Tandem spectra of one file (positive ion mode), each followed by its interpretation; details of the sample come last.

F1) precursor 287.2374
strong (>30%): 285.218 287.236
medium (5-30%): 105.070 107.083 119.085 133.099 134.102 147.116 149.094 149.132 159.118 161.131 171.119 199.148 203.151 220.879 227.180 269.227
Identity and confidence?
Tentative composition C20H31O+. RT 10.8 min.

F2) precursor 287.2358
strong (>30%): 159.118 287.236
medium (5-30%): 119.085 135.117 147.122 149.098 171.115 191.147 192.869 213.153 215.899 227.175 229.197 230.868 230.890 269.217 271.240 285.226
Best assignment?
Composition C20H31O+; not identified further. Some main peaks are unassigned, so the spectrum may be mixed. RT 11.7 min.

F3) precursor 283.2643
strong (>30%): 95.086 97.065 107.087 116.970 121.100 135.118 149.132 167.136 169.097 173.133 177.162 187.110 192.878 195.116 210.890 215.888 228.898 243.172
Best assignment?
Tentative composition C18H35O2+. This scan alone may not settle the call. Some main peaks are unassigned, so the spectrum may be mixed. RT 10.9 min.

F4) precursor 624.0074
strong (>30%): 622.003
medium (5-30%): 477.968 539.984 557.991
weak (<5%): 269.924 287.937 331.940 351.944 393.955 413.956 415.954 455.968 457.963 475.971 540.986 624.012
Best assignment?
Likely inorganic or metal-containing ion. RT 14.2 min.

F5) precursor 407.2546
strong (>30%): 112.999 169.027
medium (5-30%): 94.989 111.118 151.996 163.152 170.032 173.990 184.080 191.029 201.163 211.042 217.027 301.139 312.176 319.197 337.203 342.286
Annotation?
Small ions: 111.118 C8H15+. RT 11.3 min.

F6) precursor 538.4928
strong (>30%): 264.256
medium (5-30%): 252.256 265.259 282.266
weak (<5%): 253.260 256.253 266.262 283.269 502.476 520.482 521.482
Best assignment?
Tentative formulas, best first: C32H64N3O3+ 0.11. RT 13.9 min.

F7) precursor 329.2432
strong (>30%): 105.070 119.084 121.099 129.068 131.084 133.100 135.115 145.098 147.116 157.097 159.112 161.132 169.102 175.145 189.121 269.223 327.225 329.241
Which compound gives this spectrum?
Neutral losses: C2H4O2 to 269.223. Small ions: 161.132 C12H17+, 147.116 C11H15+, 105.070 C8H9+. Tentative formulas, best first: C20H34NaO2+ 0.14. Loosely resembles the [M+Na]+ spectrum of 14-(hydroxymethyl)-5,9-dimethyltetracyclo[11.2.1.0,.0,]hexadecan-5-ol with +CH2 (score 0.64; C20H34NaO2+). RT 11.1 min.

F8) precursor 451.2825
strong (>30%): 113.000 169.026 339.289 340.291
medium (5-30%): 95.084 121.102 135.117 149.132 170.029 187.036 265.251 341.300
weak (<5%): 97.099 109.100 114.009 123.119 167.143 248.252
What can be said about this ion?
Tentatively CCCCCCCCC=CCCCCCCCC(=O)OCC(O)COP(=O)(O)OC or a related isomer (C22H43O7P, [M+H]+). Likely class: Glycerophospholipids. RT 10.8 min.
Assigned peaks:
339.289 = C21H39O3+
265.251 = C18H33O+
187.036 = C4H12O6P+
169.026 = C4H10O5P+
149.132 = C11H17+
135.117 = C10H15+
121.102 = C9H13+
113.000 = CH6O4P+
109.100 = C8H13+
Candidates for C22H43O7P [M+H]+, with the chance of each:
CCCCCCCCC=CCCCCCCCC(=O)OCC(O)COP(=O)(O)OC 0.51
CCCCCCCCC=CCCCCCCCC(=O)OC(CO)COP(=O)(O)OC 0.08
something else 0.41

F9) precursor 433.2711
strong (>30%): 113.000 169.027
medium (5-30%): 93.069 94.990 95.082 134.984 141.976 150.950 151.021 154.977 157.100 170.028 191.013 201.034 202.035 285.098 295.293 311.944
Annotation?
Tentative composition C22H42O6P+. This scan alone may not settle the call. RT 10.8 min.

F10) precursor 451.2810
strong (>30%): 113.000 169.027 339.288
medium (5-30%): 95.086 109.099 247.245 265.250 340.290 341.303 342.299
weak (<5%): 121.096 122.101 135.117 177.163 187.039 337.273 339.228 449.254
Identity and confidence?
C22H44O7P+; most likely C22H43O7P as [M+H]+. No structure assigned. Likely class: Glycerophospholipids. RT 10.9 min.
Assigned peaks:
341.303 = C21H41O3+
339.288 = C21H39O3+
265.250 = C18H33O+
177.163 = C13H21+
113.000 = CH6O4P+
95.086 = C7H11+
Candidates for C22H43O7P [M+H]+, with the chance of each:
CCCCCCCCC=CCCCCCCCC(=O)OCC(O)COP(=O)(O)OC 0.61
CCCCCCCCC=CCCCCCCCC(=O)OC(CO)COP(=O)(O)OC 0.08
something else 0.31

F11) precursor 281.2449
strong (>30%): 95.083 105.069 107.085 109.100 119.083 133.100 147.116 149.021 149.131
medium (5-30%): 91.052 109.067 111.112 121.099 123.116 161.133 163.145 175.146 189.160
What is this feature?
Composition C18H33O2+; not identified further. This scan alone may not settle the call. Some main peaks are unassigned, so the spectrum may be mixed. RT 11.2 min.

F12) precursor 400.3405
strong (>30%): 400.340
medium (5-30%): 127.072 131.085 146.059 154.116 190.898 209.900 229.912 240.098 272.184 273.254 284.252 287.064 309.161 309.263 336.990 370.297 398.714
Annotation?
Tentative composition C23H46NO4+. RT 14.2 min.

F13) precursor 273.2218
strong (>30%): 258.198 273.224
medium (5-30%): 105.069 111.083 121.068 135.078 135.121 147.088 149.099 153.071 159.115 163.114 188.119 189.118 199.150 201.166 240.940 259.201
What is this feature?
No confident match or formula. RT 10.8 min.

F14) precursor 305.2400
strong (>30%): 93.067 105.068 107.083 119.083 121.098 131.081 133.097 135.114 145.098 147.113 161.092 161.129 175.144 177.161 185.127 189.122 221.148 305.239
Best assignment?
Unassigned. RT 11.2 min.

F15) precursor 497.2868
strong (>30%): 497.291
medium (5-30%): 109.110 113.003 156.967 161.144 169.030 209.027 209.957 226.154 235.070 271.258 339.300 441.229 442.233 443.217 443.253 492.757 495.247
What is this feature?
Neutral losses: 3 H2O to 443.253. RT 12.4 min.

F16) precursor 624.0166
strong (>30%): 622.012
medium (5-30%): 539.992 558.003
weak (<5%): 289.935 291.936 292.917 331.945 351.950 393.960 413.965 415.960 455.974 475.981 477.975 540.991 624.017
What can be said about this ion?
Likely inorganic or metal-containing ion. RT 12.1 min.

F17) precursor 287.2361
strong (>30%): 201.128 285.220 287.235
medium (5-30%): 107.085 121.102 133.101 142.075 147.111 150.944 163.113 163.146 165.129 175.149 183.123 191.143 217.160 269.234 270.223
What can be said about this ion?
Composition C20H31O+; not identified further. Some main peaks are unassigned, so the spectrum may be mixed. RT 10.6 min.

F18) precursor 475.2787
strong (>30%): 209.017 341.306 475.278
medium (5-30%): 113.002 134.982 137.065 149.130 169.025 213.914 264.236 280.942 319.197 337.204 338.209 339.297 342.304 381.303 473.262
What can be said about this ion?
Tentative composition C22H45NaO7P+. RT 11.2 min.

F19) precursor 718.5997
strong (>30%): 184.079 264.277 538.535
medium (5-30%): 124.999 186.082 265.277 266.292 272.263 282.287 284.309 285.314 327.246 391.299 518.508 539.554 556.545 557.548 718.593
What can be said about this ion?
Neutral losses: C6H10O5 to 556.545, C6H12O6 to 538.535. RT 13.1 min.

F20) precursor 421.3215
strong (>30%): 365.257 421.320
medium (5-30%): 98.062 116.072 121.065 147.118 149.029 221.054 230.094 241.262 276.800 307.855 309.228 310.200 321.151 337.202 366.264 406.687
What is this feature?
Neutral losses: C4H8 to 365.257. RT 13.6 min.

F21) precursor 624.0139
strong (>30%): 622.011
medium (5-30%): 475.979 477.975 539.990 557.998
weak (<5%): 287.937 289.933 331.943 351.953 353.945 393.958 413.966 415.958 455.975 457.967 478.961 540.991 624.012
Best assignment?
Likely inorganic or metal-containing ion. RT 11.6 min.

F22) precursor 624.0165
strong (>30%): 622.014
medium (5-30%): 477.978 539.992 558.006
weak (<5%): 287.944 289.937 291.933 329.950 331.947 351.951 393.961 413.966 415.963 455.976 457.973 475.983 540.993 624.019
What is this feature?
Likely inorganic or metal-containing ion. RT 11.6 min.

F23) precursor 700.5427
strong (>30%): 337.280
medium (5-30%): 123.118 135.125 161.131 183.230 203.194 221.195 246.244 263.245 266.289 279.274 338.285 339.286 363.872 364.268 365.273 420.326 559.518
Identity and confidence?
Unassigned. RT 13.7 min.

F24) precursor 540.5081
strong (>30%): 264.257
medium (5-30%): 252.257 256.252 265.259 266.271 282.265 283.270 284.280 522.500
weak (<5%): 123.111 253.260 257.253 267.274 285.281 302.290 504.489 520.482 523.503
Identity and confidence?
Neutral losses: H2O to 522.500. Tentative formulas, best first: C32H66N3O3+ 0.08. RT 14.0 min.

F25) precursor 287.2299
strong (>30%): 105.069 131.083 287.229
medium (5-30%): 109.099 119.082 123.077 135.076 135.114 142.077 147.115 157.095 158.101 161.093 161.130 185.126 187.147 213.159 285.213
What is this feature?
Unassigned. RT 11.2 min.

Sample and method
Organism or sample type: Homo sapiens
Mass spectrometer: maXis
This injection: material: gastrointestinal mucosal biopsy or stool; method: aqueous extract, maXis
Title: Human dataset
